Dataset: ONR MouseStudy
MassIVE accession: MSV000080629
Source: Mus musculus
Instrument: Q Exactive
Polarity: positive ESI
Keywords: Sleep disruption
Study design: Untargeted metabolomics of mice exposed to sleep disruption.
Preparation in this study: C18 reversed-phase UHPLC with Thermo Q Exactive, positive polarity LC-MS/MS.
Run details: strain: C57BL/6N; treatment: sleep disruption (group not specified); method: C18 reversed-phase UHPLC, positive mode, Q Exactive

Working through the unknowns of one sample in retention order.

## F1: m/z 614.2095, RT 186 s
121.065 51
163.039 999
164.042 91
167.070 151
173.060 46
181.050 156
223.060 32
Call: C27H36NO15+; most likely C27H32O15 as [M+NH4]+. No structure assigned.
Annotated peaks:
  m/z 181.050 C9H9O4+
  m/z 173.060 C11H9O2+
  m/z 167.070 C9H11O3+
  m/z 163.039 C9H7O3+
  m/z 121.065 C8H9O+

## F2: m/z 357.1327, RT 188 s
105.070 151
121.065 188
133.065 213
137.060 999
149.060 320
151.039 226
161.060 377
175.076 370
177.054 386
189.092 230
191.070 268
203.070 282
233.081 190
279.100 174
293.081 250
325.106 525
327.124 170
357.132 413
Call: Composition C20H21O6+; not identified further. This scan alone may not settle the call.
Annotated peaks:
  m/z 357.132 C20H21O6+ precursor
  m/z 327.124 C19H19O5+
  m/z 325.106 C19H17O5+
  m/z 293.081 C18H13O4+
  m/z 279.100 C18H15O3+
  m/z 233.081 C13H13O4+
  m/z 203.070 C12H11O3+
  m/z 191.070 C11H11O3+
  m/z 189.092 C12H13O2+
  m/z 177.054 C10H9O3+
  m/z 175.076 C11H11O2+
  m/z 161.060 C10H9O2+
  m/z 151.039 C8H7O3+
  m/z 149.060 C9H9O2+
  m/z 133.065 C9H9O+
  m/z 121.065 C8H9O+
  m/z 105.070 C8H9+

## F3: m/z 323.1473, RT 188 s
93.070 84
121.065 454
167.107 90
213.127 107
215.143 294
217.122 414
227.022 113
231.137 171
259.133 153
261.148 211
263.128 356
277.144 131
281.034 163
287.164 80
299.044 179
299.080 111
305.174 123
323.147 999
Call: Best ion formula, uncertain: C17H23O6+.
Annotated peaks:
  m/z 323.147 C17H23O6+ precursor
  m/z 277.144 C16H21O4+
  m/z 263.128 C15H19O4+
  m/z 261.148 C16H21O3+
  m/z 259.133 C16H19O3+
  m/z 231.137 C15H19O2+
  m/z 217.122 C14H17O2+
  m/z 215.143 C15H19O+
  m/z 213.127 C15H17O+
  m/z 167.107 C10H15O2+
  m/z 121.065 C8H9O+
  m/z 93.070 C7H9+

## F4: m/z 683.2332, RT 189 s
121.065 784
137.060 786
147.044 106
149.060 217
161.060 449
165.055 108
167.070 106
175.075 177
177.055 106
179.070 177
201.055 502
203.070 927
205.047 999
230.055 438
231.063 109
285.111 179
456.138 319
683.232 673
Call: Best ion formula, uncertain: C33H40NaO14+. This scan alone may not settle the call.
Annotated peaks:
  m/z 683.232 C33H40NaO14+ precursor
  m/z 456.138 C22H25NaO9+•
  m/z 231.063 C11H12NaO4+
  m/z 230.055 C11H11NaO4+•
  m/z 205.047 C9H10NaO4+
  m/z 203.070 C12H11O3+
  m/z 201.055 C12H9O3+
  m/z 179.070 C10H11O3+
  m/z 177.055 C10H9O3+
  m/z 175.075 C11H11O2+
  m/z 167.070 C9H11O3+
  m/z 165.055 C9H9O3+
  m/z 161.060 C10H9O2+
  m/z 149.060 C9H9O2+
  m/z 147.044 C9H7O2+
  m/z 121.065 C8H9O+

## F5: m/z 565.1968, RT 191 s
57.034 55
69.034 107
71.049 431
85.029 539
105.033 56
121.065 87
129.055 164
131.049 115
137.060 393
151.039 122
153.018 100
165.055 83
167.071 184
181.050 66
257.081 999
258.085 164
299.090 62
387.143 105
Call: Fragments with one fitting formula: 129.055 C6H9O3+, 85.029 C4H5O2+, 71.049 C4H7O+, 69.034 C4H5O+, 57.034 C3H5O+. Ranked ion formulas (unconfirmed): C33H29N2O7+ (score 0.10, explains 100%).

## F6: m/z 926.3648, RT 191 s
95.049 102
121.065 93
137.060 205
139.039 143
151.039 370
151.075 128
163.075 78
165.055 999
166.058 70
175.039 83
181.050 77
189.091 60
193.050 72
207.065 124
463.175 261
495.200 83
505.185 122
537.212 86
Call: C43H60NO21+; most likely C43H56O21 as [M+NH4]+. No structure assigned.
Annotated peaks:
  m/z 537.212 C30H33O9+
  m/z 505.185 C29H29O8+
  m/z 495.200 C28H31O8+
  m/z 463.175 C27H27O7+
  m/z 207.065 C11H11O4+
  m/z 193.050 C10H9O4+
  m/z 189.091 C12H13O2+
  m/z 181.050 C9H9O4+
  m/z 175.039 C10H7O3+
  m/z 165.055 C9H9O3+
  m/z 163.075 C10H11O2+
  m/z 151.075 C9H11O2+
  m/z 151.039 C8H7O3+
  m/z 139.039 C7H7O3+
  m/z 121.065 C8H9O+
  m/z 95.049 C6H7O+
Possible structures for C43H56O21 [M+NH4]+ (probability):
  CC=C1C(OC2OC(CO)C(O)C(O)C2O)OC=C(C(=O)OC)C1CC(=O)OCC1OC(Oc2ccc(C3Oc4c(OC)cc(CCCO)cc4C3CO)cc2OC)C(O)C(O)C1O 0.13
  CC=C1C(OC2OC(CO)C(O)C(O)C2O)OC=C(C(=O)OC)C1CC(=O)OCCCc1cc(OC)c2c(c1)C(CO)C(c1ccc(OC3OC(CO)C(O)C(O)C3O)c(OC)c1)O2 0.05
  something else 0.82

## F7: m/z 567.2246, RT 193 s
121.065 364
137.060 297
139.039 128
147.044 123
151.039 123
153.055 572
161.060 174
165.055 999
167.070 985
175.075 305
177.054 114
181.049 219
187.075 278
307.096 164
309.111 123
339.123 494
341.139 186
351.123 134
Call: Best ion formula, uncertain: C31H35O10+. This scan alone may not settle the call.
Annotated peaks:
  m/z 351.123 C21H19O5+
  m/z 341.139 C20H21O5+
  m/z 339.123 C20H19O5+
  m/z 309.111 C19H17O4+
  m/z 307.096 C19H15O4+
  m/z 187.075 C12H11O2+
  m/z 181.049 C9H9O4+
  m/z 177.054 C10H9O3+
  m/z 175.075 C11H11O2+
  m/z 167.070 C9H11O3+
  m/z 165.055 C9H9O3+
  m/z 161.060 C10H9O2+
  m/z 153.055 C8H9O3+
  m/z 151.039 C8H7O3+
  m/z 147.044 C9H7O2+
  m/z 139.039 C7H7O3+
  m/z 121.065 C8H9O+

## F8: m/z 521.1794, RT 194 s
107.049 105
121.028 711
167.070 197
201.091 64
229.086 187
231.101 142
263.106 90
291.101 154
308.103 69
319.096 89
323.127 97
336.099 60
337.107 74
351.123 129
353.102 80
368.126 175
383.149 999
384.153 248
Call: C29H29O9+; most likely C29H28O9 as [M+H]+. No structure assigned.
Annotated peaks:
  m/z 383.149 C22H23O6+
  m/z 368.126 C21H20O6+•
  m/z 353.102 C20H17O6+
  m/z 351.123 C21H19O5+
  m/z 337.107 C20H17O5+
  m/z 323.127 C20H19O4+
  m/z 319.096 C20H15O4+
  m/z 291.101 C19H15O3+
  m/z 263.106 C18H15O2+
  m/z 231.101 C14H15O3+
  m/z 229.086 C14H13O3+
  m/z 201.091 C13H13O2+
  m/z 167.070 C9H11O3+
  m/z 121.028 C7H5O2+
  m/z 107.049 C7H7O+

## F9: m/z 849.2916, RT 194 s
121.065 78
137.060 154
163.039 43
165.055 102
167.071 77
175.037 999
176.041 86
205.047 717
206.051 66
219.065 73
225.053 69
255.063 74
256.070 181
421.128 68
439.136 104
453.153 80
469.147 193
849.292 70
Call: C42H50NaO17+; most likely C42H50O17 as [M+Na]+. No structure assigned.
Annotated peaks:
  m/z 849.292 C42H50NaO17+ precursor
  m/z 439.136 C22H24NaO8+
  m/z 256.070 C13H13NaO4+•
  m/z 255.063 C13H12NaO4+
  m/z 225.053 C12H10NaO3+
  m/z 219.065 C12H11O4+
  m/z 205.047 C9H10NaO4+
  m/z 175.037 C8H8NaO3+
  m/z 167.071 C9H11O3+
  m/z 165.055 C9H9O3+
  m/z 163.039 C9H7O3+
  m/z 121.065 C8H9O+

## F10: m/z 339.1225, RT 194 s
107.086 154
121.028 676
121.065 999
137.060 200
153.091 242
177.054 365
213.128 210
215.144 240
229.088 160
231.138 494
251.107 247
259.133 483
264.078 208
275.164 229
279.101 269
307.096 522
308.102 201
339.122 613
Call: Best ion formula, uncertain: C20H19O5+.
Annotated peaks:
  m/z 339.122 C20H19O5+ precursor
  m/z 307.096 C19H15O4+
  m/z 279.101 C18H15O3+
  m/z 264.078 C17H12O3+•
  m/z 251.107 C17H15O2+
  m/z 177.054 C10H9O3+
  m/z 153.091 C9H13O2+
  m/z 121.065 C8H9O+
  m/z 121.028 C7H5O2+
  m/z 107.086 C8H11+

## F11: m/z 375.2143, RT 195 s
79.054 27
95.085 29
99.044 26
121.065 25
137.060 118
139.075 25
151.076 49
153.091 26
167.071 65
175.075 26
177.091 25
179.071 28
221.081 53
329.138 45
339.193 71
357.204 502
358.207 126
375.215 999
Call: Best ion formula, uncertain: C20H32NaO5+.
Annotated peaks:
  m/z 375.215 C20H32NaO5+ precursor
  m/z 357.204 C20H30NaO4+
  m/z 221.081 C12H13O4+
  m/z 179.071 C10H11O3+
  m/z 177.091 C11H13O2+
  m/z 175.075 C11H11O2+
  m/z 167.071 C9H11O3+
  m/z 153.091 C9H13O2+
  m/z 151.076 C9H11O2+
  m/z 139.075 C8H11O2+
  m/z 121.065 C8H9O+
  m/z 99.044 C5H7O2+
  m/z 95.085 C7H11+
  m/z 79.054 C6H7+
Possible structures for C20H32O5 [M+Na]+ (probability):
  Prostaglandin E2, CCCCCC(O)C=CC1C(O)CC(=O)C1CC=CCCCC(=O)O 0.06
  CC(C)C1CC2C3(C)CC4(O)OC(C5C(C)C(O)CC53O)C2(O)C14C 0.04
  something else 0.90

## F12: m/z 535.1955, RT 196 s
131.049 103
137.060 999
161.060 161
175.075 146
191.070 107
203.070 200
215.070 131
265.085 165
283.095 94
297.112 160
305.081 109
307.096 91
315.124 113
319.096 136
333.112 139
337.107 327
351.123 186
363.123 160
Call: C30H31O9+; most likely C30H30O9 as [M+H]+. No structure assigned.
Annotated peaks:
  m/z 363.123 C22H19O5+
  m/z 351.123 C21H19O5+
  m/z 337.107 C20H17O5+
  m/z 333.112 C21H17O4+
  m/z 319.096 C20H15O4+
  m/z 315.124 C18H19O5+
  m/z 307.096 C19H15O4+
  m/z 305.081 C19H13O4+
  m/z 297.112 C18H17O4+
  m/z 283.095 C17H15O4+
  m/z 265.085 C17H13O3+
  m/z 215.070 C13H11O3+
  m/z 203.070 C12H11O3+
  m/z 191.070 C11H11O3+
  m/z 175.075 C11H11O2+
  m/z 161.060 C10H9O2+
  m/z 131.049 C9H7O+
Possible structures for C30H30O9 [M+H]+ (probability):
  COc1cc(C2Oc3c(OC)cc(C4Oc5c(OC)cc(C=CC=O)cc5C4CO)cc3C2CO)ccc1O 0.43
  something else 0.57

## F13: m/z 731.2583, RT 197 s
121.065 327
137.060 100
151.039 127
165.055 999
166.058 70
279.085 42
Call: Best ion formula, uncertain: C36H43O16+.
Annotated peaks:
  m/z 279.085 C14H15O6+
  m/z 165.055 C9H9O3+
  m/z 151.039 C8H7O3+
  m/z 121.065 C8H9O+

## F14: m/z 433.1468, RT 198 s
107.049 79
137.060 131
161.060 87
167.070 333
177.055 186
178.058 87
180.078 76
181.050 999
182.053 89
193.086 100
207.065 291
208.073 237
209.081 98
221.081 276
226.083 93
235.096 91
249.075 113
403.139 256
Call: C22H25O9+; most likely C22H24O9 as [M+H]+. No structure assigned. Class: Organooxygen compounds.
Annotated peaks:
  m/z 403.139 C21H23O8+
  m/z 249.075 C13H13O5+
  m/z 235.096 C13H15O4+
  m/z 221.081 C12H13O4+
  m/z 209.081 C11H13O4+
  m/z 208.073 C11H12O4+•
  m/z 207.065 C11H11O4+
  m/z 193.086 C11H13O3+
  m/z 181.050 C9H9O4+
  m/z 177.055 C10H9O3+
  m/z 167.070 C9H11O3+
  m/z 161.060 C10H9O2+
  m/z 107.049 C7H7O+
Possible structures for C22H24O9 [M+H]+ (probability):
  COc1cc(C(=O)C(CO)Oc2c(OC)cc(C=CC=O)cc2OC)cc(OC)c1O (in silico) 0.16
  COc1cc(C(C)=O)ccc1OC(CO)C(=O)c1cc(OC)c(OC(C)=O)c(OC)c1 0.06
  something else 0.78

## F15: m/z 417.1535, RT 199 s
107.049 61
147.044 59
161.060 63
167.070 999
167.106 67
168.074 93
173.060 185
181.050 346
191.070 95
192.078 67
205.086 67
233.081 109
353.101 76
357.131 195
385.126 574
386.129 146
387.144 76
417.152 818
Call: Best ion formula, uncertain: C22H25O8+. This scan alone may not settle the call.
Annotated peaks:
  m/z 417.152 C22H25O8+ precursor
  m/z 387.144 C21H23O7+
  m/z 385.126 C21H21O7+
  m/z 353.101 C20H17O6+
  m/z 233.081 C13H13O4+
  m/z 205.086 C12H13O3+
  m/z 191.070 C11H11O3+
  m/z 181.050 C9H9O4+
  m/z 173.060 C11H9O2+
  m/z 167.106 C10H15O2+
  m/z 167.070 C9H11O3+
  m/z 161.060 C10H9O2+
  m/z 147.044 C9H7O2+
  m/z 107.049 C7H7O+

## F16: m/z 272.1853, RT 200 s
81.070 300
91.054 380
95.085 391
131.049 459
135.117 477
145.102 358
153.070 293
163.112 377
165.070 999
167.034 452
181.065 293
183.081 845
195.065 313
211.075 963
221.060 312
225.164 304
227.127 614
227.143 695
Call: C14H26NO4+; most likely C14H22O4 as [M+NH4]+. No structure assigned.

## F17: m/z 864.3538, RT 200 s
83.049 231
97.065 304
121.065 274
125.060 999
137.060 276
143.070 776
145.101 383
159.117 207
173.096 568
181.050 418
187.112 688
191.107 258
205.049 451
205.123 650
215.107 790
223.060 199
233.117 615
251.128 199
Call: Fragments with one fitting formula: 159.117 C12H15+, 145.101 C11H13+, 143.070 C7H11O3+, 125.060 C7H9O2+, 121.065 C8H9O+, 97.065 C6H9O+, 83.049 C5H7O+.

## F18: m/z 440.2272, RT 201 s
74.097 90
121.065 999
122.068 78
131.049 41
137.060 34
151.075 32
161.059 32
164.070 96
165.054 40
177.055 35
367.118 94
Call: Best ion formula, uncertain: C22H34NO8+.
Annotated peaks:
  m/z 164.070 C9H10NO2+
  m/z 131.049 C9H7O+
  m/z 121.065 C8H9O+

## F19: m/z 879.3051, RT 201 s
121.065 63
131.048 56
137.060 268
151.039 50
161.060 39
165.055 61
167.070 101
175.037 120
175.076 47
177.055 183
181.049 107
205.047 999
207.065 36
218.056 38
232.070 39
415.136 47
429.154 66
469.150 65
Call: Best ion formula, uncertain: C43H52NaO18+.
Annotated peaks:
  m/z 469.150 C25H25O9+
  m/z 415.136 C20H24NaO8+
  m/z 205.047 C9H10NaO4+
  m/z 181.049 C9H9O4+
  m/z 177.055 C10H9O3+
  m/z 175.076 C11H11O2+
  m/z 175.037 C8H8NaO3+
  m/z 167.070 C9H11O3+
  m/z 165.055 C9H9O3+
  m/z 151.039 C8H7O3+
  m/z 131.048 C9H7O+
  m/z 121.065 C8H9O+

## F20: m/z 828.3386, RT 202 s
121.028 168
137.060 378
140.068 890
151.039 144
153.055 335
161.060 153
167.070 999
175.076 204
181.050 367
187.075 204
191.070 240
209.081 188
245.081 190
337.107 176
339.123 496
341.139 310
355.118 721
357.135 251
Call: Tentatively COc1cc(C(O)C(CO)Oc2c(OC)cc(C(O)C(CO)Oc3c(OC)cc(C4Oc5c(OC)cc(C=CCO)cc5C4CO)cc3OC)cc2OC)ccc1O or a related isomer (C42H50O16, [M+NH4]+).
Annotated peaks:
  m/z 357.135 C20H21O6+
  m/z 355.118 C20H19O6+
  m/z 341.139 C20H21O5+
  m/z 339.123 C20H19O5+
  m/z 337.107 C20H17O5+
  m/z 245.081 C14H13O4+
  m/z 209.081 C11H13O4+
  m/z 191.070 C11H11O3+
  m/z 187.075 C12H11O2+
  m/z 181.050 C9H9O4+
  m/z 175.076 C11H11O2+
  m/z 167.070 C9H11O3+
  m/z 161.060 C10H9O2+
  m/z 153.055 C8H9O3+
  m/z 151.039 C8H7O3+
  m/z 121.028 C7H5O2+
Possible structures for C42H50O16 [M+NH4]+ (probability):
  COc1cc(C(O)C(CO)Oc2c(OC)cc(C(O)C(CO)Oc3c(OC)cc(C4Oc5c(OC)cc(C=CCO)cc5C4CO)cc3OC)cc2OC)ccc1O 0.41
  Phyllostadimer A, COc1cc(C(O)C2COC(c3cc(OC)c(O)c(OC)c3)C(C3COC(C(O)c4ccc(O)c(OC)c4)COC3c3cc(OC)c(O)c(OC)c3)CO2)ccc1O 0.08
  something else 0.51

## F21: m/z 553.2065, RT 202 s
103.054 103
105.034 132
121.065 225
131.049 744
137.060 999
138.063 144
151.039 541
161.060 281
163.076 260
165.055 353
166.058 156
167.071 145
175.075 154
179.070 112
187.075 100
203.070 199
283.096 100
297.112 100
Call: Best ion formula, uncertain: C30H33O10+.
Annotated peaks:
  m/z 297.112 C18H17O4+
  m/z 283.096 C17H15O4+
  m/z 203.070 C12H11O3+
  m/z 187.075 C12H11O2+
  m/z 179.070 C10H11O3+
  m/z 175.075 C11H11O2+
  m/z 167.071 C9H11O3+
  m/z 165.055 C9H9O3+
  m/z 163.076 C10H11O2+
  m/z 161.060 C10H9O2+
  m/z 151.039 C8H7O3+
  m/z 131.049 C9H7O+
  m/z 121.065 C8H9O+
  m/z 105.034 C7H5O+
  m/z 103.054 C8H7+

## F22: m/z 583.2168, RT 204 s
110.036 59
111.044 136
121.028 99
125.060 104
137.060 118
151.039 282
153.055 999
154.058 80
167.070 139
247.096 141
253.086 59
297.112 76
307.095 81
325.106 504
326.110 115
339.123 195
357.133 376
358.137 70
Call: Best ion formula, uncertain: C31H35O11+.
Annotated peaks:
  m/z 357.133 C20H21O6+
  m/z 339.123 C20H19O5+
  m/z 325.106 C19H17O5+
  m/z 307.095 C19H15O4+
  m/z 297.112 C18H17O4+
  m/z 253.086 C16H13O3+
  m/z 247.096 C14H15O4+
  m/z 167.070 C9H11O3+
  m/z 153.055 C8H9O3+
  m/z 151.039 C8H7O3+
  m/z 125.060 C7H9O2+
  m/z 121.028 C7H5O2+
  m/z 111.044 C6H7O2+

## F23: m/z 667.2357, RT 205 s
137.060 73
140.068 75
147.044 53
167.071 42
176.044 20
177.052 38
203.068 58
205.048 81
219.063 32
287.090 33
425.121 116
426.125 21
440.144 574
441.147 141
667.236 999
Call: Tentatively COc1cc(C(O)C(CO)Oc2c(OC)cc(C3OCC4C(c5cc(OC)c(O)c(OC)c5)OCC34)cc2OC)cc(OC)c1O or a related isomer (C33H40O13, [M+Na]+).
Annotated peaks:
  m/z 667.236 C33H40NaO13+ precursor
  m/z 440.144 C22H25NaO8+•
  m/z 219.063 C10H12NaO4+
  m/z 205.048 C9H10NaO4+
  m/z 203.068 C10H12NaO3+
  m/z 177.052 C8H10NaO3+
  m/z 167.071 C9H11O3+
  m/z 147.044 C9H7O2+
Possible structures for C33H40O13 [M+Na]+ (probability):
  COc1cc(C(O)C(CO)Oc2c(OC)cc(C3OCC4C(c5cc(OC)c(O)c(OC)c5)OCC34)cc2OC)cc(OC)c1O 0.32
  COc1cc(C2OCC3C(c4cc(OC)c(OC(CO)C(O)c5ccc(OC)c(O)c5OC)c(OC)c4)OCC23)cc(OC)c1O 0.21
  something else 0.47

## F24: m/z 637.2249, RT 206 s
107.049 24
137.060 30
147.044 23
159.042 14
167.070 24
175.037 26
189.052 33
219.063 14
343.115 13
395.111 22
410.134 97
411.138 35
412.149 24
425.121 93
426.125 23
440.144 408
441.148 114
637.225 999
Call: Tentatively buddlenol C, COc1cc(C(O)C(CO)Oc2c(OC)cc(C3OCC4C(c5cc(OC)c(O)c(OC)c5)OCC34)cc2OC)ccc1O or a related isomer (C32H38O12, [M+Na]+).
Annotated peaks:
  m/z 637.225 C32H38NaO12+ precursor
  m/z 410.134 C21H23NaO7+•
  m/z 189.052 C9H10NaO3+
  m/z 175.037 C8H8NaO3+
  m/z 167.070 C9H11O3+
  m/z 147.044 C9H7O2+
  m/z 107.049 C7H7O+
Possible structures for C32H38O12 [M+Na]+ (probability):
  buddlenol C, COc1cc(C(O)C(CO)Oc2c(OC)cc(C3OCC4C(c5cc(OC)c(O)c(OC)c5)OCC34)cc2OC)ccc1O 0.16
  COc1cc(C2OCC3C(c4cc(OC)c(OC(CO)C(O)c5cccc(O)c5OC)c(OC)c4)OCC23)cc(OC)c1O 0.07
  COc1cc(C(O)C(OC)Oc2c(OC)cc(C3OCC4C(c5cc(OC)c(O)c(OC)c5)OCC34)cc2OC)ccc1O 0.04
  something else 0.73

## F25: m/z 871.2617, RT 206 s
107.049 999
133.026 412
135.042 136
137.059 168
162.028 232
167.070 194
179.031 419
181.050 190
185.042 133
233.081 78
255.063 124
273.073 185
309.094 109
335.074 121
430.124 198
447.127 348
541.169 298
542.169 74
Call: Best ion formula, uncertain: C40H48NaO20+.
Annotated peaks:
  m/z 309.094 C13H18NaO7+
  m/z 273.073 C13H14NaO5+
  m/z 255.063 C13H12NaO4+
  m/z 233.081 C13H13O4+
  m/z 185.042 C6H10NaO5+
  m/z 181.050 C9H9O4+
  m/z 179.031 C7H8NaO4+
  m/z 167.070 C9H11O3+
  m/z 162.028 C7H7NaO3+•
  m/z 135.042 C6H8NaO2+
  m/z 133.026 C6H6NaO2+
  m/z 107.049 C7H7O+
